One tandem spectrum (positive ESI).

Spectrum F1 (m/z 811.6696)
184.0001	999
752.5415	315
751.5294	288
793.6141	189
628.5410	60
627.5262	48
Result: Best ion formula, uncertain: C47H92N2O6P+. This scan alone may not settle the call. Retention time: 1353 s.

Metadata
Source: Homo sapiens
Acquired on: LTQ Orbitrap Velos
Preparation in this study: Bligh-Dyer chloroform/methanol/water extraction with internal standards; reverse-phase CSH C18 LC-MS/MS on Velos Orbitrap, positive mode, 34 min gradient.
Strain: HEK293T-ACE2
Material: cells
Treatment: mock infection
Dataset: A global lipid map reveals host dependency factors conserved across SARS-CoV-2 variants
